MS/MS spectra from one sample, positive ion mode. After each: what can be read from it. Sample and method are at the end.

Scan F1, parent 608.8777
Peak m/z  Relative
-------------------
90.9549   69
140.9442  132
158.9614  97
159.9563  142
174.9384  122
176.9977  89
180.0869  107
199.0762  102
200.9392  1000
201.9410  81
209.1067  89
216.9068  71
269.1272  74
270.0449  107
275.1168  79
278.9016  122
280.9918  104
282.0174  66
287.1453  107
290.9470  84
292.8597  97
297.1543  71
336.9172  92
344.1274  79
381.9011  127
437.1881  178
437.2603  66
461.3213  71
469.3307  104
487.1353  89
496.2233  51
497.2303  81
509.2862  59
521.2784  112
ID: Reads as inorganic or metal-containing ion. This scan alone may not settle the call. Retention time: 374 s.

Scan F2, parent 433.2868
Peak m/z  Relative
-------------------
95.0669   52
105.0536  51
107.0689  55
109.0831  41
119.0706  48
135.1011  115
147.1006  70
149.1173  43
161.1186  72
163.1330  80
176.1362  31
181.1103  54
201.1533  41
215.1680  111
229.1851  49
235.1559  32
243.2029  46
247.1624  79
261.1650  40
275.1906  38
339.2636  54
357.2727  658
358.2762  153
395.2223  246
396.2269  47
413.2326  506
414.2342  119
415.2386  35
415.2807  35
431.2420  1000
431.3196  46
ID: By mass alone: 163.1330 C8H19O3+, 135.1011 C6H15O3+. Retention time: 348 s.

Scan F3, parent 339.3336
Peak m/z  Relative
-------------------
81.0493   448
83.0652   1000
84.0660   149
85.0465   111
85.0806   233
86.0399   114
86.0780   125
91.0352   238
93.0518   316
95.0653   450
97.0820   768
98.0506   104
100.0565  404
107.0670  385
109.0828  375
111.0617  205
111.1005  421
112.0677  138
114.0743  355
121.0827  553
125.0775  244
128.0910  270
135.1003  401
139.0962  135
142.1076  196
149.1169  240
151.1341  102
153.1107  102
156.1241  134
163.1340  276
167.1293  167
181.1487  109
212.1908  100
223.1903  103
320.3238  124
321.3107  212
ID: Unassigned. Retention time: 376 s.

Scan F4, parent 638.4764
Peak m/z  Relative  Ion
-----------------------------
120.9698  84
158.9499  283
200.9408  94
226.9397  59
227.9568  97
233.0299  128
238.9168  71
243.8987  69
243.9322  66
266.8617  64
294.8554  94
295.1288  84        C12H24O6P+
296.8703  71
301.0571  82
301.1339  1000
302.1413  171
305.2319  102       C16H33O5+
313.1366  66
327.0029  61
343.2084  79
376.2431  105
394.0261  82
406.1918  77
437.1870  122
437.2628  71
439.2065  77
452.2712  56
456.2864  82
478.1977  54
493.2865  105
499.0002  64
559.1431  61
572.3289  71
635.4297  242
636.4482  230
ID: Best ion formula, uncertain: C33H69NO8P+. This scan alone may not settle the call. Retention time: 388 s.

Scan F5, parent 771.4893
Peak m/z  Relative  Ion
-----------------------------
158.9491  55
226.9408  627
230.9792  47        C6H4N2O6P+
242.9341  71
294.9360  109
313.0314  56
316.8610  82
321.2609  56
336.9297  65
362.9171  85
365.0461  56
378.9156  48
416.9240  52
418.8793  55
430.9091  153
433.3049  68        C25H41N2O4+
437.1931  1000
438.1924  188       C21H31N2O6P+•
454.8658  52
468.2149  48        C23H35NO7P+
469.5388  56
497.2008  44
498.8926  45
518.8114  47
562.8281  61
587.2362  61
598.1845  58
608.3289  53
666.8642  80
671.6055  64
734.1635  79
738.9343  65
749.6419  71
750.4782  67
768.4697  71
771.4932  392       C40H72N2O10P+ precursor
ID: Probably PS 34:5, C40H68NO10P, as [M+NH4]+. This scan alone may not settle the call. Retention time: 393 s.

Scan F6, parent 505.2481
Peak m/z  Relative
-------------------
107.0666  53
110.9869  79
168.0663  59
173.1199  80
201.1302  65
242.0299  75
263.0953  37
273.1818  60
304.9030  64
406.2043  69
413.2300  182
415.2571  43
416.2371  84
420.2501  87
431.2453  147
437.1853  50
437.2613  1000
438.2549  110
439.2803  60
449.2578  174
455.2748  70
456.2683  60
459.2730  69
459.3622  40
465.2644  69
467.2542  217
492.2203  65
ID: Best ion formula, uncertain: C25H37N4O5S+. This scan alone may not settle the call. Retention time: 351 s.

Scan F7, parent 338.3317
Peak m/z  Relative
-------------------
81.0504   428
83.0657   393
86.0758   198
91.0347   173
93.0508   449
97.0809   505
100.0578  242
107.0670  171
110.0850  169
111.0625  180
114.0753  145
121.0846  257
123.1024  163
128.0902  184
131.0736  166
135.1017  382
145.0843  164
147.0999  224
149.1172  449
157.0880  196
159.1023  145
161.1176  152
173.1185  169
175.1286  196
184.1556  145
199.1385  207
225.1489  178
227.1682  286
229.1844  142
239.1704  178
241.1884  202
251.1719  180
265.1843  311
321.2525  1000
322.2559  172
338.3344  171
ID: By mass alone: 135.1017 C6H15O3+. Retention time: 349 s.

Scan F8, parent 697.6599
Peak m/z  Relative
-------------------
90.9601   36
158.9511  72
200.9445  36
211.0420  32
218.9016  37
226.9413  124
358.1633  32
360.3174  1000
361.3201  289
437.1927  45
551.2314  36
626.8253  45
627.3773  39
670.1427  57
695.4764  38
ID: The ion is C44H86N2NaO2+. This scan alone may not settle the call. Much of the strong signal is not assigned to this ion. Retention time: 389 s.

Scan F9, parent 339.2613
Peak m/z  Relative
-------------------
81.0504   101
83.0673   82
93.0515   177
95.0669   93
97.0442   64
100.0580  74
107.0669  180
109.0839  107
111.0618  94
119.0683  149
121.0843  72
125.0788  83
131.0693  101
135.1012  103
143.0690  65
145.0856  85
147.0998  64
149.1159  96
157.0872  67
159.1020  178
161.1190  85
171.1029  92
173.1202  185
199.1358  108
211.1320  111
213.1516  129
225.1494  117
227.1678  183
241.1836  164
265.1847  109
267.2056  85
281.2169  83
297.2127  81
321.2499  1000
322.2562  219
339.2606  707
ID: Neutral losses: H2O to 321.2499. By mass alone: 159.1020 C8H15O3+, 135.1012 C6H15O3+. Retention time: 343 s.

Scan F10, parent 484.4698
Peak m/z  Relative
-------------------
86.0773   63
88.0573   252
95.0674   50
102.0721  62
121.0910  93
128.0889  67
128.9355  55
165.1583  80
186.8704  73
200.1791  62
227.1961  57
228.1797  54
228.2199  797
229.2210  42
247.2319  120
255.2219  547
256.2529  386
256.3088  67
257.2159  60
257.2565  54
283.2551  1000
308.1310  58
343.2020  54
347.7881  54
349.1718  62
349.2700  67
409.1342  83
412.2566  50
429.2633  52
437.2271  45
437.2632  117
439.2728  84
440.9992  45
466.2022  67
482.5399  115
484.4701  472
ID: Best ion formula, uncertain: C30H62NO3+. This scan alone may not settle the call. Much of the strong signal is not assigned to this ion. Retention time: 397 s.

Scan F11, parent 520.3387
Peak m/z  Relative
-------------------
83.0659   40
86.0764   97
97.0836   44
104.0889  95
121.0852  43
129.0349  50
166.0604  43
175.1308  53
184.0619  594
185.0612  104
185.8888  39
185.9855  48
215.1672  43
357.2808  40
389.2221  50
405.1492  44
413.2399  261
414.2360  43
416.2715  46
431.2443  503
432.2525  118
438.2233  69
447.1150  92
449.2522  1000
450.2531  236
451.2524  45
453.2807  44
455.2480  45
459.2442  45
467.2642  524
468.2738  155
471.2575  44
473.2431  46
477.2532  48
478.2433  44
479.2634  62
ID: The ion is C26H51NO7P+. This scan alone may not settle the call. Retention time: 351 s.

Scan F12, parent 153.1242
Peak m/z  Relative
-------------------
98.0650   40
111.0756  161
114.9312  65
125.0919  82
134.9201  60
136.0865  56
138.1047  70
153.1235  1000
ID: Neutral losses: C2H4 to 125.0919. Retention time: 392 s.

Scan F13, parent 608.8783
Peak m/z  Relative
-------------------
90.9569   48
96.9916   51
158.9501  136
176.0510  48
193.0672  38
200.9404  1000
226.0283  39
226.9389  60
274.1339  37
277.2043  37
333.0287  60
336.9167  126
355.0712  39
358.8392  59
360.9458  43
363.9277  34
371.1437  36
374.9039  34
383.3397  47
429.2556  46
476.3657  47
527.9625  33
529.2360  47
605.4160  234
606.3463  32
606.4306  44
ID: Reads as inorganic or metal-containing ion. This scan alone may not settle the call. Retention time: 396 s.

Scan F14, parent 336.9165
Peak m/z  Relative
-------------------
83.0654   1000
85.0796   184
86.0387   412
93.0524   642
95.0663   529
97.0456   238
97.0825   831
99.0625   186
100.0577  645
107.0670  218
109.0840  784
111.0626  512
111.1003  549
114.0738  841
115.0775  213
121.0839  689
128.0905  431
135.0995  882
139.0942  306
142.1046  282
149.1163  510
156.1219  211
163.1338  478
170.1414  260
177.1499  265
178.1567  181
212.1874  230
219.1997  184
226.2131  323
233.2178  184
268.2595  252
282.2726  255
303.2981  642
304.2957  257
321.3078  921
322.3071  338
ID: Not annotated. Retention time: 378 s.

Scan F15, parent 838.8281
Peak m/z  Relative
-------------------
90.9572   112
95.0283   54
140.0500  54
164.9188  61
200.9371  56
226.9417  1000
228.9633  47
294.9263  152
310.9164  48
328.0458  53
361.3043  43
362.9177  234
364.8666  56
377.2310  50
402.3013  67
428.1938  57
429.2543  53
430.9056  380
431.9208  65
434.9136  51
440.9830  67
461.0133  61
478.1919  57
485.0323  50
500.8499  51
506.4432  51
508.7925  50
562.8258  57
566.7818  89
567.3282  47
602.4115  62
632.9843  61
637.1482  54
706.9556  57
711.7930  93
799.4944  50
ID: Probably not a sample metabolite as such: salt cluster ion, C9H8O17F12P2Na7+. This scan alone may not settle the call. Retention time: 398 s.

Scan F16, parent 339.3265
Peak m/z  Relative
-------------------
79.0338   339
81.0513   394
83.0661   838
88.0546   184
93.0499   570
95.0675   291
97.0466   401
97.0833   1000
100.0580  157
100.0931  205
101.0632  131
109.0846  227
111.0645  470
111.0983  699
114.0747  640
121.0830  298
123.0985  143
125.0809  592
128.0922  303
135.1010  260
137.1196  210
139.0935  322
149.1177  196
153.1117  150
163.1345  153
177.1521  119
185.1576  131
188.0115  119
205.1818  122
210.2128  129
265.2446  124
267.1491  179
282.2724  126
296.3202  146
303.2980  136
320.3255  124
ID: Neutral losses: HNCO to 296.3202. By mass alone: 135.1010 C6H15O3+. Retention time: 382 s.

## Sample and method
Mass spectrometer: maXis
Medium: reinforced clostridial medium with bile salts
Extract: methanol
Run type: medium control
Method: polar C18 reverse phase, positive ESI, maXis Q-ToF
Strain: Peptoniphilus sp. F0141
Time: 72 h anaerobic incubation
Data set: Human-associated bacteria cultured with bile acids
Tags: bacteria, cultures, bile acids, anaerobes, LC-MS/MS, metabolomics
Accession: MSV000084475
